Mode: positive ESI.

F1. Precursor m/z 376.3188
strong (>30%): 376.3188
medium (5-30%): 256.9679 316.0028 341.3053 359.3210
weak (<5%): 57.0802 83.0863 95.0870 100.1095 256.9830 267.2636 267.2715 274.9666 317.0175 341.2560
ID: Best ion formula, uncertain: C22H43NNaO2+. This ion alone may not settle the call. tR 165 s.

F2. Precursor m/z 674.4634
strong (>30%): 323.1843 [C18H27O5+] 489.2484 [C27H37O8+] 527.2988 545.3087 [C31H45O8+] 674.4611 [precursor]
medium (5-30%): 267.1227 [C14H19O5+] 415.1741 433.1851 [C23H29O8+] 471.2361 583.3595 601.3717 [C35H53O8+] 639.4242 [C39H59O7+] 657.4369 [C39H61O8+]
weak (<5%): 163.1131 219.1725 379.2485 [C22H35O5+]
ID: Likely CC(C)(C)c1cc(CCC(=O)OCC(CO)(CO)COC(=O)CCc2cc(C(C)(C)C)c(O)c(C(C)(C)C)c2)cc(C(C)(C)C)c1O (C39H60O8, [M+NH4]+). Likely class: Benzene and substituted derivatives. Confidence 0.71. tR 163 s.
Candidates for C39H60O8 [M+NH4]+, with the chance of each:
- CC(C)(C)c1cc(CCC(=O)OCC(CO)(CO)COC(=O)CCc2cc(C(C)(C)C)c(O)c(C(C)(C)C)c2)cc(C(C)(C)C)c1O, p=0.71
- other, p=0.29

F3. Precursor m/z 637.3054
strong (>30%): 581.2404 [C29H43O8P2+] 637.3029 [precursor]
medium (5-30%): 337.0228 393.0851 [C15H23O8P2+] 525.1779 [C25H35O8P2+]
weak (<5%): 469.1163 [C21H27O8P2+]
ID: Best ion formula, uncertain: C33H51O8P2+. This ion alone may not settle the call. Confidence 0.76. tR 162 s.

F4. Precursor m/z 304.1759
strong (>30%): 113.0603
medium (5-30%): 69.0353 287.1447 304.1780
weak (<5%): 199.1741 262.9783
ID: Tentative formulas, best first: C14H26NO6+ 0.25. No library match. tR 159 s.

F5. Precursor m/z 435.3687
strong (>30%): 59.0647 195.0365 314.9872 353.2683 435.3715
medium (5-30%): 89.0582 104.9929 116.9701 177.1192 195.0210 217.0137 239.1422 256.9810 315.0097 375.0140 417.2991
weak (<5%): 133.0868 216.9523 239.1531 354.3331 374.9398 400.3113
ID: Ion formula C24H51O6+; adduct and structure open. A better scan would help confirm this. Some main peaks are unassigned, so the spectrum may be mixed. tR 161 s.

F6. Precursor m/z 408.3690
strong (>30%): 195.1229 [C8H19O5+] 391.3408 [C22H47O5+] 408.3686 [precursor]
medium (5-30%): 89.0606 133.0856 177.1134
weak (<5%): 107.0697 151.0968 [C6H15O4+]
ID: [M+NH4]+ of C22H46O5; a weak lead is 2-[2-[2-(2-tetradecoxyethoxy)ethoxy]ethoxy]ethanol, CCCCCCCCCCCCCCOCCOCCOCCOCCO or something close to it. Likely class: Organooxygen compounds. Confidence 0.51. tR 165 s.
Candidates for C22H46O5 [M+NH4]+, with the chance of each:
- 2-[2-[2-(2-tetradecoxyethoxy)ethoxy]ethoxy]ethanol, CCCCCCCCCCCCCCOCCOCCOCCOCCO, p=0.51
- other, p=0.49

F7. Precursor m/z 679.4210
strong (>30%): 331.2840 [C19H39O4+] 679.4133 [precursor]
medium (5-30%): 239.2354 [C16H31O+] 313.2741 [C19H37O3+] 314.2778 332.2881 348.3116 349.3131 [C23H41O2+]
weak (<5%): 240.2420 257.2437 258.2512 677.2440
ID: Tentatively CC(C)(C)c1cc(CCC(=O)OCC(CO)(CO)COC(=O)CCc2cc(C(C)(C)C)c(O)c(C(C)(C)C)c2)cc(C(C)(C)C)c1O (C39H60O8, [M+Na]+). This ion alone may not settle the call. Confidence 0.54. tR 166 s.

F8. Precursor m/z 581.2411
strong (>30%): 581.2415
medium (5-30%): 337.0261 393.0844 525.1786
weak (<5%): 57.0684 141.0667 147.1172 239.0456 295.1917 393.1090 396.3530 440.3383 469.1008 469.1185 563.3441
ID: Neutral losses: C4H8 to 525.1786. Small ions: 147.1172 C11H15+. No formula scored well. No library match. tR 168 s.

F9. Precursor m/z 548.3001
strong (>30%): 119.0861 [C9H11+] 531.2733 [C33H39O6+]
medium (5-30%): 133.0658 [C9H9O+] 195.0366 217.0166 263.1299 397.1998 [C24H29O5+] 411.1869
weak (<5%): 218.0194 307.1176 [C16H19O6+]
ID: Likely formula C33H38O6 ([M+NH4]+, ion C33H42NO6+). Confidence 0.88. tR 166 s.

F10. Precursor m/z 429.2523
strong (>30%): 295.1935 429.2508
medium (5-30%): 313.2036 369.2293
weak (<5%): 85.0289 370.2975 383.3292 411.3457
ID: Tentative formulas, best first: C19H43O6P2+ 0.19. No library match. tR 167 s.

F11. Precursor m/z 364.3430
strong (>30%): 151.0967 [C6H15O4+] 347.3150 [C20H43O4+]
medium (5-30%): 89.0600 133.0858 364.3434 [precursor]
ID: Likely 2-[2-(2-tetradecoxyethoxy)ethoxy]ethanol, CCCCCCCCCCCCCCOCCOCCOCCO or a close isomer (C20H42O4, [M+NH4]+). Confidence 0.72. tR 167 s.
Candidates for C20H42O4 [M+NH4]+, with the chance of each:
- 2-[2-(2-tetradecoxyethoxy)ethoxy]ethanol, CCCCCCCCCCCCCCOCCOCCOCCO, p=0.72
- other, p=0.28

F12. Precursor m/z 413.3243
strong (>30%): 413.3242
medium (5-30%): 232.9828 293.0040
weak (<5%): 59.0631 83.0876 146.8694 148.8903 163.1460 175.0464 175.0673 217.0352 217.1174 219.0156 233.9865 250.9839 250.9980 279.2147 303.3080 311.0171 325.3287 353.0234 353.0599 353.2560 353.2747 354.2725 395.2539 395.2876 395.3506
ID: Ion formula C22H46NaO5+; adduct and structure open. This ion alone may not settle the call. tR 165 s.

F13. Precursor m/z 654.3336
strong (>30%): 581.2397 [C29H43O8P2+] 637.3011 [C33H51O8P2+]
medium (5-30%): 525.1783 [C25H35O8P2+] 654.3284 [precursor]
weak (<5%): 337.0228 393.0858 [C15H23O8P2+] 469.1155
ID: Tentatively CC(C)(C)c1ccc(OP2(=O)OCC3(CO2)COP(=O)(Oc2ccc(C(C)(C)C)cc2C(C)(C)C)OC3)c(C(C)(C)C)c1 (C33H50O8P2, [M+NH4]+). Confidence 0.63. tR 162 s.
Candidates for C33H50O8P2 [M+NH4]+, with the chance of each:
- CC(C)(C)c1ccc(OP2(=O)OCC3(CO2)COP(=O)(Oc2ccc(C(C)(C)C)cc2C(C)(C)C)OC3)c(C(C)(C)C)c1, p=0.63
- other, p=0.37

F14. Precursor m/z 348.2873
strong (>30%): 313.2738 348.2867 [precursor]
medium (5-30%): 239.2363 [C16H31O+] 331.2858
weak (<5%): 57.0724 67.0565 71.0883 85.1019 [C6H13+] 95.0853 113.0608 [C6H9O2+] 257.2459 276.8934
ID: A weak lead: NAE 18:1, C20H39NO2, [M+Na]+. This ion alone may not settle the call. Confidence 0.59. tR 160 s.

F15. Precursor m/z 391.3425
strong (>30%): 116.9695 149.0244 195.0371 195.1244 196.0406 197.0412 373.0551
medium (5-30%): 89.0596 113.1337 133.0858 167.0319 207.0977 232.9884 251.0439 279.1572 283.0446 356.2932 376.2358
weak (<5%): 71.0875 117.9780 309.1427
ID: Ion formula C22H47O5+; adduct and structure open. A better scan would help confirm this. tR 165 s.

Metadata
Source: Mus musculus
Material: sciatic nerve
Genotype: wild type
Time: 36 weeks of age
Strain: BL6 (C57BL/6J)
Method: QTOF positive mode
Treatment: control diet
Project: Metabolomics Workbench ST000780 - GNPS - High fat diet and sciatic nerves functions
